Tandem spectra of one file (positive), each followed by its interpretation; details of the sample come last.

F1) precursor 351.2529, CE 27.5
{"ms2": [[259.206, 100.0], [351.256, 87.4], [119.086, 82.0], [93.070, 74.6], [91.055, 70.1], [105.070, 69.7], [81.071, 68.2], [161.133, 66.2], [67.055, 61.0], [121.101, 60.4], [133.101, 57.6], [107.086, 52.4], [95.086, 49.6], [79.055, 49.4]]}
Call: A weak lead: MG 18:4, C21H34O4, [M+H]+. Estimated probability 0.69.
Peaks:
  67.055 C5H7+
  79.055 C6H7+
  81.071 C6H9+
  91.055 C7H7+
  93.070 C7H9+
  95.086 C7H11+
  105.070 C8H9+
  107.086 C8H11+
  119.086 C9H11+
  121.101 C9H13+
  133.101 C10H13+
  161.133 C12H17+
  259.206 C18H27O+ (C3H8O3 lost)
  351.256 precursor

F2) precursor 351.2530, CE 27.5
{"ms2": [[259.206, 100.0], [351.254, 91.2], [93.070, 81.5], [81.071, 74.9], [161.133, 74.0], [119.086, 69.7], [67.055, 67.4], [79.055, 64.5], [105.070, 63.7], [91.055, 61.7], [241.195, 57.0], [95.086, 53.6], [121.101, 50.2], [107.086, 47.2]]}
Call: A weak lead: MG 18:4, C21H34O4, [M+H]+. Estimated probability 0.69.
Peaks:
  67.055 C5H7+
  79.055 C6H7+
  81.071 C6H9+
  91.055 C7H7+
  93.070 C7H9+
  95.086 C7H11+
  105.070 C8H9+
  107.086 C8H11+
  119.086 C9H11+
  121.101 C9H13+
  161.133 C12H17+
  241.195 C18H25+
  259.206 C18H27O+ (C3H8O3 lost)
  351.254 precursor

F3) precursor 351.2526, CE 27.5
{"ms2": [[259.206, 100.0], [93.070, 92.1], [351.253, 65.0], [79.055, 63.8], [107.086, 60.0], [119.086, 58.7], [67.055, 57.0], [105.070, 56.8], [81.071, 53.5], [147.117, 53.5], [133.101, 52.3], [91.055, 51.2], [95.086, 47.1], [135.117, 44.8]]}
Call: Likely formula C21H34O4 ([M+H]+, ion C21H35O4+). Estimated probability 0.93.
Peaks:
  67.055 C5H7+
  79.055 C6H7+
  81.071 C6H9+
  91.055 C7H7+
  93.070 C7H9+
  95.086 C7H11+
  105.070 C8H9+
  107.086 C8H11+
  119.086 C9H11+
  133.101 C10H13+
  135.117 C10H15+
  147.117 C11H15+
  259.206 C18H27O+ (C3H8O3 lost)
  351.253 precursor

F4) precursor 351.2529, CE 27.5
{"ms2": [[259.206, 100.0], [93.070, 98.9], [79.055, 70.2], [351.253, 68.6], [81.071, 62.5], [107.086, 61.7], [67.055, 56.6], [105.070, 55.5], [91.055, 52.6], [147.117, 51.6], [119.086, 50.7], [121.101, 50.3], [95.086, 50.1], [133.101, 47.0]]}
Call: Likely formula C21H34O4 ([M+H]+, ion C21H35O4+). Estimated probability 0.93.
Peaks:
  67.055 C5H7+
  79.055 C6H7+
  81.071 C6H9+
  91.055 C7H7+
  93.070 C7H9+
  95.086 C7H11+
  105.070 C8H9+
  107.086 C8H11+
  119.086 C9H11+
  121.101 C9H13+
  133.101 C10H13+
  147.117 C11H15+
  259.206 C18H27O+ (C3H8O3 lost)
  351.253 precursor

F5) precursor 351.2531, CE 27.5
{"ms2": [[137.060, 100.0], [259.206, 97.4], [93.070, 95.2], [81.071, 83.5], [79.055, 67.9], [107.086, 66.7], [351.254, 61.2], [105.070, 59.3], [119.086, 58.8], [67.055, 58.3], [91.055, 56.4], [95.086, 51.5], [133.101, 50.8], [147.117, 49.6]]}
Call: A weak lead: MG 18:4, C21H34O4, [M+H]+. Estimated probability 0.53.
Peaks:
  67.055 C5H7+
  79.055 C6H7+
  81.071 C6H9+
  91.055 C7H7+
  93.070 C7H9+
  95.086 C7H11+
  105.070 C8H9+
  107.086 C8H11+
  119.086 C9H11+
  133.101 C10H13+
  137.060 C8H9O2+
  147.117 C11H15+
  259.206 C18H27O+ (C3H8O3 lost)
  351.254 precursor

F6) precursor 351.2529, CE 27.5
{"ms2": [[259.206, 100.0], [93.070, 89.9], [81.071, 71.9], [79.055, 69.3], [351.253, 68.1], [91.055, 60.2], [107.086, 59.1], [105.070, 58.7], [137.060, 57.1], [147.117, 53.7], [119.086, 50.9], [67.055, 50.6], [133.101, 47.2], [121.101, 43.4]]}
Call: Likely formula C21H34O4 ([M+H]+, ion C21H35O4+). Estimated probability 0.93.
Peaks:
  67.055 C5H7+
  79.055 C6H7+
  81.071 C6H9+
  91.055 C7H7+
  93.070 C7H9+
  105.070 C8H9+
  107.086 C8H11+
  119.086 C9H11+
  121.101 C9H13+
  133.101 C10H13+
  137.060 C8H9O2+
  147.117 C11H15+
  259.206 C18H27O+ (C3H8O3 lost)
  351.253 precursor

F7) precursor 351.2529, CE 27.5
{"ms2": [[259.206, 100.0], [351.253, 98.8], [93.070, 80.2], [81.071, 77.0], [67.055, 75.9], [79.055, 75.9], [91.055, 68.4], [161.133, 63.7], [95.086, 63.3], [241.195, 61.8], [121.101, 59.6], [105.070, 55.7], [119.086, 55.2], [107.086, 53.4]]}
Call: Likely formula C21H34O4 ([M+H]+, ion C21H35O4+). Estimated probability 0.93.
Peaks:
  67.055 C5H7+
  79.055 C6H7+
  81.071 C6H9+
  91.055 C7H7+
  93.070 C7H9+
  95.086 C7H11+
  105.070 C8H9+
  107.086 C8H11+
  119.086 C9H11+
  121.101 C9H13+
  161.133 C12H17+
  241.195 C18H25+
  259.206 C18H27O+ (C3H8O3 lost)
  351.253 precursor

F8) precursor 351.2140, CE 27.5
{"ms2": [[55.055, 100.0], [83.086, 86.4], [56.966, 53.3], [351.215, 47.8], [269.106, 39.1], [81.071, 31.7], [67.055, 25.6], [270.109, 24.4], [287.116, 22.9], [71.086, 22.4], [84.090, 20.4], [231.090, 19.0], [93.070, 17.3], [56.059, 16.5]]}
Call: Low-mass fragments fit 93.070 C7H9+, 83.086 C6H11+, 81.071 C6H9+.

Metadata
Species named by the depositors: Taraxacum mongolicum
MS platform: Q Exactive
Project: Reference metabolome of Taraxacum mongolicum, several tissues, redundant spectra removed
